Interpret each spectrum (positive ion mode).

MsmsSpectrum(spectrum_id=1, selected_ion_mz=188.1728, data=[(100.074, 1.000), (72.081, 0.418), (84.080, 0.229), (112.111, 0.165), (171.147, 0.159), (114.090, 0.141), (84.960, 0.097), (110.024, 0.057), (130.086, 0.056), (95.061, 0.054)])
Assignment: Precursor loses NH3 to 171.147. Fragments with one fitting formula: 84.080 C5H10N+. Possible markers: 84.080 (lysine or pipecolate immonium). No confident formula. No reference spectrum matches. RT 13 s.

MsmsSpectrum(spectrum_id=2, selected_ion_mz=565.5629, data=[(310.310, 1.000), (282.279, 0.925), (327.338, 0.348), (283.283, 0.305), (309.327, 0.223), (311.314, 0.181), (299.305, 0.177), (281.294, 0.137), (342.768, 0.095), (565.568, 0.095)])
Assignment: Best ion formula, uncertain: C36H73N2O2+. This spectrum alone may not be enough to confirm it. RT 586 s.

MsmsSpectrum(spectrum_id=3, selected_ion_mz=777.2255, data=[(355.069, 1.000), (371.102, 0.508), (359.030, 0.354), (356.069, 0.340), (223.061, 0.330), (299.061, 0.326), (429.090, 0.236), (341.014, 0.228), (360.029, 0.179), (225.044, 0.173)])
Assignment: Reads as siloxane background ion. RT 601 s.

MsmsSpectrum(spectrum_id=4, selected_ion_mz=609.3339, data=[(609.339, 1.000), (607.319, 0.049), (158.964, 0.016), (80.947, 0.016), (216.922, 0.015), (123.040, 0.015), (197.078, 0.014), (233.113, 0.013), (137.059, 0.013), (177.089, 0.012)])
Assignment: Best ion formula, uncertain: C34H50NaO8+. RT 674 s.

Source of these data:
Organism: Mus musculus
MS platform: maXis
Genotype: TH-Cre
Material: cecal contents
Time: day 10 final
Treatment: activating DREADD virus with C21
Tags: mouse, enteric nervous system
